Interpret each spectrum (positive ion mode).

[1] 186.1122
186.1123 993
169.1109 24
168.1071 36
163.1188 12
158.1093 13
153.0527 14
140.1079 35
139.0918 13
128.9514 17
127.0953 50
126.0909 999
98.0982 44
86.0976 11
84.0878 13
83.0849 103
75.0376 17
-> C9H16NO3+; most likely C9H15NO3 as [M+H]+. No structure assigned. A better scan would help confirm this. Estimated probability 0.73. Elutes at 149 s.
Peaks:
  186.1123 C9H16NO3+ precursor
  126.0909 C7H12NO+ (loss of C2H4O2)
  83.0849 C6H11+

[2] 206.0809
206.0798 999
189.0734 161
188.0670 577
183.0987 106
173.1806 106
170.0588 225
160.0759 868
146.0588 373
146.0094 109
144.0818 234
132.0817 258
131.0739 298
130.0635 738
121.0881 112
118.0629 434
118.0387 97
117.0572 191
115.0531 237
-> Ion formula probably C11H12NO3+. Another ion of the same compound would help confirm this. Estimated probability 0.79. Elutes at 153 s.
Peaks:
  206.0798 C11H12NO3+ precursor
  170.0588 C11H8NO+ (loss of 2 H2O)
  160.0759 C10H10NO+ (loss of CH2O2)
  146.0588 C9H8NO+ (loss of C2H4O2)
  130.0635 C9H8N+ (loss of C2H4O3)
  121.0881 C8H11N+•
  117.0572 C8H7N+•
  115.0531 C9H7+ (loss of C2H5NO3)

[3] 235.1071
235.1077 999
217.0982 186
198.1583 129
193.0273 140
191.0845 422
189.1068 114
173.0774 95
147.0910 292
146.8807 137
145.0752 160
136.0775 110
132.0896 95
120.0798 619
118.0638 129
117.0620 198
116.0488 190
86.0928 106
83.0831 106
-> C12H15N2O3+; most likely C12H14N2O3 as [M+H]+. No structure assigned. Elutes at 154 s.

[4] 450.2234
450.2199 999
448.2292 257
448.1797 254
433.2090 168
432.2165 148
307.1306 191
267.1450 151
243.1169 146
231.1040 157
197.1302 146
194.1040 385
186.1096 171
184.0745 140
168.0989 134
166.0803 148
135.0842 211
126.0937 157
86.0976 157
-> Not annotated. Elutes at 158 s.

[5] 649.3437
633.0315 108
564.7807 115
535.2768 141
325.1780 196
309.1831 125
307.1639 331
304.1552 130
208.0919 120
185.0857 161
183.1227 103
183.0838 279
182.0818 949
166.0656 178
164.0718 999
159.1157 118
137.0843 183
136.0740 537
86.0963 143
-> Fragments with one fitting formula: 159.1157 C12H15+, 86.0963 C5H12N+. Elutes at 159 s.

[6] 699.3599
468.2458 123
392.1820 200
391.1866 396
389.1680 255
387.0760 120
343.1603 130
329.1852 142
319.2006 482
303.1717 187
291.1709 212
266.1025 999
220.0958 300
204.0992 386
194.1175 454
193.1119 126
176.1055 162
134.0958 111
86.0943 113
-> Fragments with one fitting formula: 134.0958 C9H12N+. Elutes at 174 s.

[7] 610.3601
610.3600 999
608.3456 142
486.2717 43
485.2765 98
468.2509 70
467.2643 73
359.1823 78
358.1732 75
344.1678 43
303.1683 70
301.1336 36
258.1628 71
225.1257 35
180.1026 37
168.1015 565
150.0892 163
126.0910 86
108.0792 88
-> C33H48N5O6+; most likely C33H44N4O6 as [M+NH4]+. No structure assigned. Likely class: Tetrapyrroles and derivatives. A better scan would help confirm this. Estimated probability 0.82. Elutes at 175 s.
Peaks:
  610.3600 C33H48N5O6+ precursor
  468.2509 C31H34NO3+
  358.1732 C19H24N3O4+
  303.1683 C17H23N2O3+
  301.1336 C20H17N2O+
  225.1257 C16H17O+
  168.1015 C9H14NO2+
  126.0910 C7H12NO+
  108.0792 C7H10N+
Structure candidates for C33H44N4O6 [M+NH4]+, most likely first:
  Urobilinogen, CCC1=C(C)C(Cc2[nH]c(Cc3[nH]c(CC4NC(=O)C(C)=C4CC)c(C)c3CCC(=O)O)c(CCC(=O)O)c2C)NC1=O, p=38%
  other, p=62%

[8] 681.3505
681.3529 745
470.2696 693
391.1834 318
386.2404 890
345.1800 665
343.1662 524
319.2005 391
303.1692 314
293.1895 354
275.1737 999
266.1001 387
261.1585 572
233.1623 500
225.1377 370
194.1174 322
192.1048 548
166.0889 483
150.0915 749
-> Fragments with one fitting formula: 150.0915 C9H12NO+. Elutes at 176 s.

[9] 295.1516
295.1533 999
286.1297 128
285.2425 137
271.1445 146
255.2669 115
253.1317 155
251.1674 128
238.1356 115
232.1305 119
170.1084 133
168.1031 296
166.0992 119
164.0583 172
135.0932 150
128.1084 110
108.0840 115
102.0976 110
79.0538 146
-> Fragments with one fitting formula: 79.0538 C6H7+. Elutes at 178 s.

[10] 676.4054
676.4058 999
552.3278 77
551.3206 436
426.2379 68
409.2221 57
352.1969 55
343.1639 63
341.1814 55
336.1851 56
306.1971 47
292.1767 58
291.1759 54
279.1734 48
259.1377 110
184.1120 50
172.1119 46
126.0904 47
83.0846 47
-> Fragments with one fitting formula: 172.1119 C12H14N+, 83.0846 C6H11+. Elutes at 181 s.

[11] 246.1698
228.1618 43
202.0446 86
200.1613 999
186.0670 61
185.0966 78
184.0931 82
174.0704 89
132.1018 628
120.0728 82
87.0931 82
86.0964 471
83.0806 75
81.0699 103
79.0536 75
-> Ion formula probably C12H24NO4+. Another ion of the same compound would help confirm this. Estimated probability 0.70. Elutes at 181 s.
Peaks:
  81.0699 C6H9+
  79.0536 C6H7+

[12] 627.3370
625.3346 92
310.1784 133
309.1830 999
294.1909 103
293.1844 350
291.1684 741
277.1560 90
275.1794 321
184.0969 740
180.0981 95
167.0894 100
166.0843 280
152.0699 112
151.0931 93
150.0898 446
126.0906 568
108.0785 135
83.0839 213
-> Tentative formulas, best first: C33H47N4O8+ (82% of fragment height). Elutes at 183 s.

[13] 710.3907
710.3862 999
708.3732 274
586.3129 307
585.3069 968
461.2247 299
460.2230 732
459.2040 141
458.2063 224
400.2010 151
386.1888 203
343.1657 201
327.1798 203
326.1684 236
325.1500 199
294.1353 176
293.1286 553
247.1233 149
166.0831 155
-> No confident match or formula. Elutes at 183 s.

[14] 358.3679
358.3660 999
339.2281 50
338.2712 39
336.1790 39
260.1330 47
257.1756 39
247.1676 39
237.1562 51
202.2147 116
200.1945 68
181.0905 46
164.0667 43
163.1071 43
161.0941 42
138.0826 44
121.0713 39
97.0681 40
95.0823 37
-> Ion formula probably C22H48NO2+. Elutes at 183 s.

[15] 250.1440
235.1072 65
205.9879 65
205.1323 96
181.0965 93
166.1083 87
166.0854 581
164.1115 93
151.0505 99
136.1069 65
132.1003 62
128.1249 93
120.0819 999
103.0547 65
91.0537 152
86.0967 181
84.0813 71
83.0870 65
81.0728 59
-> Ion formula C14H20NO3+; adduct and structure open. Elutes at 184 s.

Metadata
Organism: Homo sapiens
Acquired on: maXis
Study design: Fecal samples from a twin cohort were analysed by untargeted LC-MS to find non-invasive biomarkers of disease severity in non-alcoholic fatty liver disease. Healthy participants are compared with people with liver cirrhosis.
Material: feces
Extract: methanol-water (1:1)
Clinical group: healthy
Method: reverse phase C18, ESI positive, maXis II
Project: twin study
